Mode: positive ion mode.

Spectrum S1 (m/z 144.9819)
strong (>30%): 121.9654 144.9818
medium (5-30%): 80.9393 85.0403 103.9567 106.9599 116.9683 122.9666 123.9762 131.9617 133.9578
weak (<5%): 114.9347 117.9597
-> Likely inorganic or metal-containing ion. Estimated probability 0.80. It comes off at 774 s.

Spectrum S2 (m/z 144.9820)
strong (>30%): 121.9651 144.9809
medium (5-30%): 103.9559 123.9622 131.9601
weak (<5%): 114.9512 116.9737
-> Likely inorganic or metal-containing ion. Estimated probability 0.80. It comes off at 775 s.

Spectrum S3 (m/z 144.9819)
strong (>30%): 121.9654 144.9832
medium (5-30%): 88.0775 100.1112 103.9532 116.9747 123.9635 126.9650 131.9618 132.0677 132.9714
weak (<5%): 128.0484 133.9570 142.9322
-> Likely inorganic or metal-containing ion. Estimated probability 0.80. It comes off at 776 s.

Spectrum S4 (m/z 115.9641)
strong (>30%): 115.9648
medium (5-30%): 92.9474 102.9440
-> Likely inorganic or metal-containing ion. A better scan would help confirm this. Estimated probability 0.77. It comes off at 780 s.

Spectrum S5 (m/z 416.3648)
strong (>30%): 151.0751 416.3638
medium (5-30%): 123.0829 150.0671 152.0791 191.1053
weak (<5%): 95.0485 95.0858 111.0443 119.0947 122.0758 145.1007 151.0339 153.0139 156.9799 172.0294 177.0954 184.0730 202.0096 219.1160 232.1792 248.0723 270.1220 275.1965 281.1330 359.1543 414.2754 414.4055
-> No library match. Candidate ion formulas, none certain: C24H51NO2P+ (score 0.10, explains 42%). Fragments with one fitting formula: 145.1007 C11H13+, 111.0443 C6H7O2+, 95.0858 C7H11+. It comes off at 783 s.

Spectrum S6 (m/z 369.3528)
strong (>30%): 369.3502 [precursor]
medium (5-30%): 105.0706 [C8H9+] 109.1020 [C8H13+] 123.1170 [C9H15+] 135.1152 147.1167 [C11H15+] 149.1326 [C11H17+] 161.1319 [C12H17+] 189.1628 [C14H21+] 243.2102 [C18H27+]
weak (<5%): 81.0694 [C6H9+] 83.0839 95.0812 120.0883 127.1472 [C9H19+] 131.0876 139.1475 [C10H19+] 151.1431 159.1139 165.1689 173.1342 175.1472 [C13H19+] 193.1957 [C14H25+] 215.1728 217.1964 233.2240 243.1544 265.1402
-> Tentative composition C27H45+. Estimated probability 0.53. It comes off at 783 s.

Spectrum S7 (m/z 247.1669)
strong (>30%): 124.0867 [C6H10N3+]
medium (5-30%): 148.0861 [C8H10N3+] 189.1164 247.1641 [precursor]
weak (<5%): 80.9494 166.1146 207.0120 232.1750
-> The ion is C12H19N6+. A better scan would help confirm this. Estimated probability 0.96. It comes off at 783 s.

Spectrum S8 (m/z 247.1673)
strong (>30%): 124.0875 [C6H10N3+] 247.1678 [precursor]
medium (5-30%): 125.0905 132.0527 147.0928 148.0846 149.0870 150.0661 154.9738 164.0785 165.1293 177.1777 191.0252 202.9860 235.8949
weak (<5%): 182.0651 189.1102 206.1383 221.1353
-> The ion is C12H19N6+. A better scan would help confirm this. Estimated probability 0.96. It comes off at 784 s.

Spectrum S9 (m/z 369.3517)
strong (>30%): 369.3521 [precursor]
medium (5-30%): 83.0852 [C6H11+] 95.0854 [C7H11+] 109.1015 [C8H13+] 119.0857 [C9H11+] 121.0999 133.1009 [C10H13+] 135.1167 [C10H15+] 147.1167 [C11H15+] 161.1334 243.2109 [C18H27+]
weak (<5%): 81.0683 107.0867 111.1159 [C8H15+] 123.1169 [C9H15+] 145.1009 [C11H13+] 149.1318 [C11H17+] 159.1175 [C12H15+] 175.1473 [C13H19+] 179.1798 [C13H23+] 189.1659 201.1636 [C15H21+] 203.1787 [C15H23+] 215.1798 [C16H23+] 219.2097 [C16H27+] 233.2256 [C17H29+] 257.2256 [C19H29+] 259.2422 [C19H31+]
-> The ion is C27H45+. Estimated probability 1.00. It comes off at 785 s.

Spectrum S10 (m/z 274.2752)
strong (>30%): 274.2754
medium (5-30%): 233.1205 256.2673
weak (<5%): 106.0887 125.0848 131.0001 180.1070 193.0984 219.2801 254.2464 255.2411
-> Tentative composition C16H36NO2+. A better scan would help confirm this. It comes off at 788 s.

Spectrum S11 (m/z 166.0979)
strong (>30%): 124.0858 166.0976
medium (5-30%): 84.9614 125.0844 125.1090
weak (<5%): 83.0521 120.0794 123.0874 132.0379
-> The ion is C8H12N3O+. A better scan would help confirm this. It comes off at 789 s.

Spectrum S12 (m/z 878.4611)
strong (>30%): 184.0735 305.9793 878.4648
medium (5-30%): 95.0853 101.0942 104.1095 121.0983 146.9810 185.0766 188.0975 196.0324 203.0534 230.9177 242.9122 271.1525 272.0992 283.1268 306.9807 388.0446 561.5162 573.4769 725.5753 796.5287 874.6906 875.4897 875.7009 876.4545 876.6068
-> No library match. Formula: undetermined. Fragments with one fitting formula: 95.0853 C7H11+. It comes off at 792 s.

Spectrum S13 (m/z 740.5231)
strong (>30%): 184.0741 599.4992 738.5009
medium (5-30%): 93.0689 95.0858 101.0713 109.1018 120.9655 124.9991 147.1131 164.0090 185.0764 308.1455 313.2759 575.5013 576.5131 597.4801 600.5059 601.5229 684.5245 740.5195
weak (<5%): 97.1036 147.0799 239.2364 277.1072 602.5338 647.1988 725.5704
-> The ion is C41H75NO8P+. It comes off at 794 s.

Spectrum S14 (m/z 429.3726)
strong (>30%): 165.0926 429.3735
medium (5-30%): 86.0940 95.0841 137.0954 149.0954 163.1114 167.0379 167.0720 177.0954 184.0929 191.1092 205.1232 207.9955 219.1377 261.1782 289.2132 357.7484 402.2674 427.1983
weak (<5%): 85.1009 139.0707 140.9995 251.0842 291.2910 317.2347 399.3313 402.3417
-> The ion is C29H49O2+. It comes off at 795 s.

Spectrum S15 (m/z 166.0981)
strong (>30%): 124.0872 [C6H10N3+] 166.0966 [precursor]
medium (5-30%): 83.0592 84.0453 [C4H6NO+] 84.9822 93.9585 107.0593 107.0863 107.9649 109.0764 [C6H9N2+] 122.0809 125.0872 134.0802 137.0827 148.0838 149.0702 [C8H9N2O+] 149.0949 [C8H11N3+•] 150.0568 155.9875
-> C8H12N3O+; most likely C8H11N3O as [M+H]+. No structure assigned. A better scan would help confirm this. Estimated probability 0.80. It comes off at 795 s.
Ranked candidates for C8H11N3O [M+H]+: N-(2,5-dimethylpyrimidin-4-yl)acetamide, CC(=O)Nc1nc(C)ncc1C (in silico) 7%; CC(=O)Nc1cnc(C)nc1C (in silico) 3%; CC(=O)Nc1nc(C)cnc1C (in silico) 3%; other 87%

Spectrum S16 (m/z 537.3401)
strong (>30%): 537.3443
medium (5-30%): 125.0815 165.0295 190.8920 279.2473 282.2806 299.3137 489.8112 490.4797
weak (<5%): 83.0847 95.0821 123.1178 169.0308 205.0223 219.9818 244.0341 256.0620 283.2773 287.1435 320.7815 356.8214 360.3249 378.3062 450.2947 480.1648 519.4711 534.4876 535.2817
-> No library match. Formula: undetermined. Fragments with one fitting formula: 125.0815 C5H9N4+. It comes off at 796 s.

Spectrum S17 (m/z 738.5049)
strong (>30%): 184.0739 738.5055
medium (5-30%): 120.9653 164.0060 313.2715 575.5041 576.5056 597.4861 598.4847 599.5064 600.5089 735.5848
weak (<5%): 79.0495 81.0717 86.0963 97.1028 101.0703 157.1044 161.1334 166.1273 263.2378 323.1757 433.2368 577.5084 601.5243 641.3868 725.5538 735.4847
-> Tentative composition C39H74NNaO8P+. It comes off at 798 s.

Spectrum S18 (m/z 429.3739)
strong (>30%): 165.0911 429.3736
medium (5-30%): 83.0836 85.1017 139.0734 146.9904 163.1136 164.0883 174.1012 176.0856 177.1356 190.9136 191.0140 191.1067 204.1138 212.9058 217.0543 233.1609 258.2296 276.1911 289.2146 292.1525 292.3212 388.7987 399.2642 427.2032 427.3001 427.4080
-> The ion is C29H49O2+. A better scan would help confirm this. It comes off at 799 s.

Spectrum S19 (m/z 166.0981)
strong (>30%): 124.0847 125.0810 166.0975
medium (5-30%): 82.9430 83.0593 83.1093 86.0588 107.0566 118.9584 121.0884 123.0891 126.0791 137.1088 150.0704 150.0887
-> The ion is C8H12N3O+. A better scan would help confirm this. It comes off at 799 s.

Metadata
Sample origin: Homo sapiens
MS platform: maXis 4G
Preparation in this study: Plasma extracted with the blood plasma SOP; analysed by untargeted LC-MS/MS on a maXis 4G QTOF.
Sample metadata: clinical group: liver cirrhosis; material: blood plasma
Study: Nobel twin study blood plasma
